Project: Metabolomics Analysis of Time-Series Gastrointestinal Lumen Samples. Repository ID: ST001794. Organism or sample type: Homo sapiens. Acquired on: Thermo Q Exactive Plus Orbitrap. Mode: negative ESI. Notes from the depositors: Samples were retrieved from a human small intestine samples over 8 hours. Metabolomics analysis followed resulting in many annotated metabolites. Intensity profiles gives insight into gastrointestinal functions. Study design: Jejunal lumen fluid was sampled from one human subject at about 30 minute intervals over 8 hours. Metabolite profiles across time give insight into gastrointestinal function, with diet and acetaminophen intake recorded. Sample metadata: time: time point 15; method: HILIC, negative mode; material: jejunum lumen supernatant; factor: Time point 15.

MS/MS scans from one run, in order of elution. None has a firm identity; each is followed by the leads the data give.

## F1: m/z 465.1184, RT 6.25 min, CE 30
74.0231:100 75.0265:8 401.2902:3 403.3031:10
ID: Tentative formulas, best first: C24H19F2N4O2S- 0.20. Low-mass fragments fit 74.0231 C2H4NO2-. The spectrum may be mixed.

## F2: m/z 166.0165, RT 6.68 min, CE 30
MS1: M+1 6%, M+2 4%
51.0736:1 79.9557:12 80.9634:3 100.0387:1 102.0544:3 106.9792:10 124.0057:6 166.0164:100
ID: Likely N-Acetyltaurine, CC(=O)NCCS(=O)(=O)O (C4H9NO4S, [M-H]-). Estimated probability 0.75.
Candidates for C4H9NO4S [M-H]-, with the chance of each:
- N-Acetyltaurine, CC(=O)NCCS(=O)(=O)O (75%)
- other (25%)
Annotated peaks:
- 166.0164 C4H8NO4S- precursor
- 124.0057 C2H6NO3S- taurine
- 106.9792 C2H3O3S- (C2H5NO lost)
- 102.0544 C4H8NO2- (O2S lost)
- 100.0387 C4H6NO2- (H2O2S lost)
- 80.9634 HO3S- (C4H7NO lost)

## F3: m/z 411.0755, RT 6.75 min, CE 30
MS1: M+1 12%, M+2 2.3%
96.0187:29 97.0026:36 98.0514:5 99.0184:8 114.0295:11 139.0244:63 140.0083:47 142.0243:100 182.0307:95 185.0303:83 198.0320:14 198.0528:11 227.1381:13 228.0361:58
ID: Low-mass fragments fit 99.0184 C3H3N2O2-, 96.0187 C3H2N3O-.

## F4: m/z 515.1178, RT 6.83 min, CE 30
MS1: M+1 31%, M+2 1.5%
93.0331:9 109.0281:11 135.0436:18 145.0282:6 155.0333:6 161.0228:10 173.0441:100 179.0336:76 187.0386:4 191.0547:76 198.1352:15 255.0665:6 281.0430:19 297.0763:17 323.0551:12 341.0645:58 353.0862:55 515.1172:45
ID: C25H23O12-; most likely C25H24O12 as [M-H]-. No structure assigned. Class: Organooxygen compounds. Estimated probability 1.00.
Candidates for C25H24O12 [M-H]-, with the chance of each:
- 3,4-di-O-caffeoylquinic acid, O=C(C=Cc1ccc(O)c(O)c1)OC1CC(O)(C(=O)O)CC(O)C1OC(=O)C=Cc1ccc(O)c(O)c1 (6%)
- O=C(C=Cc1ccc(O)c(O)c1)OC1CC(O)(C(=O)O)CC(O)C1OC(=O)C=Cc1cc(O)cc(O)c1 (5%)
- O=C(C=Cc1ccc2c(c1)OC(=O)CC(c1ccc(O)c(O)c1)O2)OC1CC(O)(C(=O)O)CC(O)C1O (in silico) (4%)
- other (85%)
Annotated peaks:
- 515.1172 C25H23O12- precursor
- 341.0645 C18H13O7-
- 281.0430 C16H9O5-
- 191.0547 C7H11O6-
- 187.0386 C11H7O3-
- 179.0336 C9H7O4-
- 173.0441 C7H9O5-
- 161.0228 C9H5O3-
- 155.0333 C7H7O4-
- 145.0282 C9H5O2-
- 135.0436 C8H7O2-
- 109.0281 C6H5O2-
- 93.0331 C6H5O-

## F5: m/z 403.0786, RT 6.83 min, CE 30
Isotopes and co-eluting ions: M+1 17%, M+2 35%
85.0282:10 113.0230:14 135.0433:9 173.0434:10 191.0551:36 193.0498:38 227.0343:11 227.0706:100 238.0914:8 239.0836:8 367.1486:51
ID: Composition C17H20ClO9-; not identified further. This ion alone may not settle the call.

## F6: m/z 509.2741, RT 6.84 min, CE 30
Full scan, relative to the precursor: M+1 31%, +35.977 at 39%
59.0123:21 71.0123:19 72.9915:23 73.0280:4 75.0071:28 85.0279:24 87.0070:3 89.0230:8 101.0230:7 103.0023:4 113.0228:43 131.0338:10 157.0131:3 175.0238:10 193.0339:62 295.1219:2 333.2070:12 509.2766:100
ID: Low-mass fragments fit 113.0228 C5H5O3-, 103.0023 C3H3O4-, 101.0230 C4H5O3-, 89.0230 C3H5O3-, 85.0279 C4H5O2-, 75.0071 C2H3O3-, 73.0280 C3H5O2-, 72.9915 C2HO3-, 71.0123 C3H3O2-.

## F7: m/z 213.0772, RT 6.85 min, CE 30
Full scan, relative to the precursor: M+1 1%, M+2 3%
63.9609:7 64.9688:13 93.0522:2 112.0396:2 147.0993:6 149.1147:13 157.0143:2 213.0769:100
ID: Neutral losses: C4H8 to 157.0143.

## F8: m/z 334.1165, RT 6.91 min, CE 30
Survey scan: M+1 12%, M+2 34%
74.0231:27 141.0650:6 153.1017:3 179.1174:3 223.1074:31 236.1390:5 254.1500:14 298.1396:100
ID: C13H21ClN3O5-; most likely C13H21N3O5 as [M+Cl]-. No structure assigned.

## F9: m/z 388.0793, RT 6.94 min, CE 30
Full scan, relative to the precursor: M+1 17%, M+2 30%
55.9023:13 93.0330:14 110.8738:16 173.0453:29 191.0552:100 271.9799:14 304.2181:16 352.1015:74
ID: Composition C16H19ClNO8-; not identified further. This ion alone may not settle the call.

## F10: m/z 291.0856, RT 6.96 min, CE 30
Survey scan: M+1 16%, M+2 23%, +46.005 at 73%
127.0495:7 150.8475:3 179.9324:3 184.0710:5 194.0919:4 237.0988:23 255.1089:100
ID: Best ion formula, uncertain: C10H16ClN4O4-.

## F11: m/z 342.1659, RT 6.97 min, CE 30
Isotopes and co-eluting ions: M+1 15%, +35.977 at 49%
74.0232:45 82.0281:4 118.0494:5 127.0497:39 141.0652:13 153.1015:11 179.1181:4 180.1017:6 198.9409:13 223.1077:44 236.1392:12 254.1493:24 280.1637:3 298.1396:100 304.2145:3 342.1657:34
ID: C15H24N3O6-; most likely C15H25N3O6 as [M-H]-. No structure assigned.

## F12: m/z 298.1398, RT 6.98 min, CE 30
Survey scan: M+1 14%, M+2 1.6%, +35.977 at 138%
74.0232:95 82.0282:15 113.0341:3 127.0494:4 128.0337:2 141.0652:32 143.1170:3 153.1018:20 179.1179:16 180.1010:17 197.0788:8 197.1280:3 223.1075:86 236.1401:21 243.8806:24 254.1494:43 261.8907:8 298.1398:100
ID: Tentative formulas, best first: C13H20N3O5- 0.73; C11H25NO6P- 0.09. Top candidate: [M-H]- of C13H21N3O5. If C13H20N3O5-: assigned ions: 254.1494 C12H20N3O3-, 223.1075 C11H15N2O3-, 180.1010 C10H14NO2-, 179.1179 C10H15N2O-, 153.1018 C8H13N2O-, 141.0652 C6H9N2O2-, 127.0494 C5H7N2O2-, 82.0282 C4H4NO-, 74.0232 C2H4NO2-. Neutral losses: CO2 to 254.1494, C2H5NO2 to 223.1075.

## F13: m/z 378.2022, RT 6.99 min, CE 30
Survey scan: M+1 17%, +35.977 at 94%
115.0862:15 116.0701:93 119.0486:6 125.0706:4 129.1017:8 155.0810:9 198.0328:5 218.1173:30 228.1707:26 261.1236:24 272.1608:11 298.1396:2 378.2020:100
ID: Tentative formulas, best first: C19H28N3O5- 0.85. Top candidate: [M-H]- of C19H29N3O5. If C19H28N3O5-: peaks explained: 218.1173 C13H16NO2-, 155.0810 C7H11N2O2-, 129.1017 C6H13N2O-, 125.0706 C6H9N2O-, 119.0486 C8H7O-, 116.0701 C5H10NO2-, 115.0862 C5H11N2O-.

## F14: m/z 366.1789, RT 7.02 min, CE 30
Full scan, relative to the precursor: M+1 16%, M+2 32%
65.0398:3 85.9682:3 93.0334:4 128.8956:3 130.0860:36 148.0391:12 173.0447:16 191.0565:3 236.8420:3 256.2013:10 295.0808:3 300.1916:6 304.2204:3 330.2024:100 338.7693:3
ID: C15H29ClN3O5-; most likely C15H29N3O5 as [M+Cl]-. No structure assigned.

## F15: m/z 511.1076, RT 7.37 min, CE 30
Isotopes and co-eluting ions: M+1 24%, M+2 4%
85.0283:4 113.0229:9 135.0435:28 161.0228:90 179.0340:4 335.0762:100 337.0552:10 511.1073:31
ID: C22H23O14-; most likely C22H24O14 as [M-H]-. No structure assigned. Estimated probability 0.96.
Candidates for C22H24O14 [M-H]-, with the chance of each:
- O=C(C=Cc1ccc(O)c(OC2OC(C(=O)O)C(O)C(O)C2O)c1)OC1CC2(O)CC(OC2=O)C1O (in silico) (5%)
- O=C(C=Cc1ccc(OC2OC(C(=O)O)C(O)C(O)C2O)c(O)c1)OC1CC2(O)CC(OC2=O)C1O (in silico) (5%)
- other (90%)
Annotated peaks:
- 511.1073 C22H23O14- precursor
- 161.0228 C9H5O3-
- 135.0435 C8H7O2-
- 113.0229 C5H5O3-

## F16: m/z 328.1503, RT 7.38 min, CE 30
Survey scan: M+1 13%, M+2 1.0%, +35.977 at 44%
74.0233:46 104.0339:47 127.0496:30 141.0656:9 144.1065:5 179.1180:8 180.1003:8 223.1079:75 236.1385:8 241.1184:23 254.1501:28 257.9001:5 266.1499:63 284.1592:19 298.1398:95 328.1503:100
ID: Tentative formulas, best first: C12H27NO7P- 0.14. Neutral losses: CO2 to 284.1592. Low-mass fragments fit 141.0656 C6H9N2O2-, 127.0496 C5H7N2O2-, 104.0339 C3H6NO3-, 74.0233 C2H4NO2-.

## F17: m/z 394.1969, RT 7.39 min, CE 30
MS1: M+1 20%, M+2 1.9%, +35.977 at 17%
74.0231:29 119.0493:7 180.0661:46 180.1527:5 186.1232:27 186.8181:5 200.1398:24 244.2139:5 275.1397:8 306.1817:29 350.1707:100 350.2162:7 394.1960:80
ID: Best ion formula, uncertain: C19H28N3O6-.

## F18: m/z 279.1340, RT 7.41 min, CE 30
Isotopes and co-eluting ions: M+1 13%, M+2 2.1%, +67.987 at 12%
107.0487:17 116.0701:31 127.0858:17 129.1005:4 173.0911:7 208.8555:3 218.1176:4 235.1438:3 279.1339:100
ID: [M-H]- of C14H20N2O4; probably Tyrosyl-Valine, CC(C)C(NC(=O)C(N)Cc1ccc(O)cc1)C(=O)O or a near isomer. Estimated probability 0.83.
Candidates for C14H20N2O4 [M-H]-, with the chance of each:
- Tyrosyl-Valine, CC(C)C(NC(=O)C(N)Cc1ccc(O)cc1)C(=O)O (83%)
- other (17%)
Annotated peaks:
- 279.1339 C14H19N2O4- precursor
- 235.1438 C13H19N2O2- (CO2 lost)
- 173.0911 C7H13N2O3-
- 127.0858 C6H11N2O-
- 116.0701 C5H10NO2-
- 107.0487 C7H7O-

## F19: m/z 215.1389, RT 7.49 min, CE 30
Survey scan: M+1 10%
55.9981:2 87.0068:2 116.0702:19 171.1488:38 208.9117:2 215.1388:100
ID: Tentatively Valylvaline, CC(C)C(N)C(=O)NC(C(=O)O)C(C)C or a related isomer (C10H20N2O3, [M-H]-). Class: Carboxylic acids and derivatives. Estimated probability 0.67.
Candidates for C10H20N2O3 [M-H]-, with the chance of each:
- Valylvaline, CC(C)C(N)C(=O)NC(C(=O)O)C(C)C (67%)
- 3-methyl-2-[[2-(propylamino)acetyl]amino]butanoic acid, CCCNCC(=O)NC(C(=O)O)C(C)C (8%)
- 2-(2-aminopentanoylamino)-3-methylbutanoic acid, CCCC(N)C(=O)NC(C(=O)O)C(C)C (5%)
- other (20%)
Annotated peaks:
- 215.1388 C10H19N2O3- precursor
- 171.1488 C9H19N2O- (CO2 lost)
- 116.0702 C5H10NO2- (C5H9NO lost)

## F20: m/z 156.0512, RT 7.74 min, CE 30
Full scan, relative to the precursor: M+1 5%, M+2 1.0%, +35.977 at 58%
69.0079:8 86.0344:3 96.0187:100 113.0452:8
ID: Low-mass fragments fit 96.0187 C3H2N3O-, 69.0079 C2HN2O-.

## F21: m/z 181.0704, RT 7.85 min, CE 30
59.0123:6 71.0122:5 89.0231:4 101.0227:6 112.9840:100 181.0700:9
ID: Composition C6H13O6-; not identified further. This scan alone may not settle the call. Some main peaks are unassigned, so the spectrum may be mixed. The spectrum may be mixed.

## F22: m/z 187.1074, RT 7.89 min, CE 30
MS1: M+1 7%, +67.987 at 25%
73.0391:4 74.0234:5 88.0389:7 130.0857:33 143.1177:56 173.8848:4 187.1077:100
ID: Tentatively Gly-Leu, CC(C)CC(NC(=O)CN)C(=O)O or a related isomer (C8H16N2O3, [M-H]-). Estimated probability 0.58.
Candidates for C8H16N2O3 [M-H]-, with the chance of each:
- Gly-Leu, CC(C)CC(NC(=O)CN)C(=O)O (58%)
- Gly-Ile, CCC(C)C(NC(=O)CN)C(=O)O (9%)
- other (33%)
Annotated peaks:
- 187.1077 C8H15N2O3- precursor
- 143.1177 C7H15N2O- (CO2 lost)
- 130.0857 C6H12NO2- (C2H3NO lost)
- 88.0389 C3H6NO2- (C5H9NO lost)
- 74.0234 C2H4NO2-
- 73.0391 C2H5N2O-

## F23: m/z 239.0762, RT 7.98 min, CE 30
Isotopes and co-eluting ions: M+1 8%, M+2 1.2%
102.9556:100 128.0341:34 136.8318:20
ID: Best ion formula, uncertain: C8H15O8-. Some main peaks are unassigned, so the spectrum may be mixed.

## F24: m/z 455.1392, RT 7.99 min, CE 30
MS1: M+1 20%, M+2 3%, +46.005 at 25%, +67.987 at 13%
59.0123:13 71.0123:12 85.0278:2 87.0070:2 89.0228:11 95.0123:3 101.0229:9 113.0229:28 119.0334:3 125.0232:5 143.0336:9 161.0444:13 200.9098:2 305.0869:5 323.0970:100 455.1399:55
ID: Tentative formulas, best first: C18H23N4O10- 0.21. Neutral losses: C5H8O4 to 323.0970. Low-mass fragments fit 125.0232 C6H5O3-, 113.0229 C5H5O3-, 101.0229 C4H5O3-, 89.0228 C3H5O3-, 71.0123 C3H3O2-.

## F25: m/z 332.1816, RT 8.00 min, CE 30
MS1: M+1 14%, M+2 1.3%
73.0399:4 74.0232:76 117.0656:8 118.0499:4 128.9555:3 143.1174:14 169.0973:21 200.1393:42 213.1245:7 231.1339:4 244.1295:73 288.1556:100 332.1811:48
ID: C14H26N3O6-; most likely C14H27N3O6 as [M-H]-. No structure assigned. Class: Polypeptides. Estimated probability 1.00.
Annotated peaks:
- 332.1811 C14H26N3O6- precursor
- 231.1339 C10H19N2O4-
- 200.1393 C9H18N3O2-
- 169.0973 C8H13N2O2-
- 143.1174 C7H15N2O-
- 118.0499 C4H8NO3-
- 117.0656 C4H9N2O2-
- 74.0232 C2H4NO2-
